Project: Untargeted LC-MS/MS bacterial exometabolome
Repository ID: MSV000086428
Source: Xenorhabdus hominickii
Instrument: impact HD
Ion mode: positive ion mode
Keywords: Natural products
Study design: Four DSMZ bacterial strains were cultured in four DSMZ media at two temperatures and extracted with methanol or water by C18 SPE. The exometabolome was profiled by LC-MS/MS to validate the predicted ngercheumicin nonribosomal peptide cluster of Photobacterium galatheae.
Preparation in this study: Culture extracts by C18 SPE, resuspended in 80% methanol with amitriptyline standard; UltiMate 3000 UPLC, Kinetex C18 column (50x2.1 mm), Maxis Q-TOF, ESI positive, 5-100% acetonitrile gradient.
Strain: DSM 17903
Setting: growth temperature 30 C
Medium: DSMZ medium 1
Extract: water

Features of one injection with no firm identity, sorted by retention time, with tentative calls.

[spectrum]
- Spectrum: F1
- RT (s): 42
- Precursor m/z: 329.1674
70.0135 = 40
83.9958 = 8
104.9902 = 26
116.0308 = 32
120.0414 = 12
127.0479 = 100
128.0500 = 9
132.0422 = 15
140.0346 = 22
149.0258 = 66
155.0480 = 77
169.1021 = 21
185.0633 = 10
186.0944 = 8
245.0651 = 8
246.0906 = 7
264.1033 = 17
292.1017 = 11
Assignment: Low-mass fragments fit 169.1021 C13H13+, 140.0346 C6H6NO3+.

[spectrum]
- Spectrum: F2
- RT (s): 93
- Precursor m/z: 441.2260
70.0137 = 13
86.0487 = 18
102.0097 = 10
110.0291 = 28
116.0293 = 42
120.0401 = 33
129.0640 = 16
169.1011 = 99 <C13H13+>
170.1059 = 15
171.0483 = 13
181.0686 = 15
197.1010 = 91
201.0983 = 12 <C7H13N4O3+>
209.0654 = 20 <C8H9N4O3+>
227.0788 = 100 <C8H11N4O4+>
229.0946 = 22 <C8H13N4O4+>
245.0927 = 19 <C13H13N2O3+>
326.1581 = 34
Assignment: Tentative composition C22H29N6O4+. This ion alone may not settle the call.

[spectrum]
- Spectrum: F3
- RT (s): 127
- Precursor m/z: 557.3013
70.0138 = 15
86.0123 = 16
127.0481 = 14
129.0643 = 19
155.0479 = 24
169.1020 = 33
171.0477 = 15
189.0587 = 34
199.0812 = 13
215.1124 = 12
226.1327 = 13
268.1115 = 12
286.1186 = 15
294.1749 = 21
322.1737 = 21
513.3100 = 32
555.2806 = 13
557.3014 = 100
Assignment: Mass differences fit CO2 to 513.3100. Low-mass fragments fit 169.1020 C13H13+.
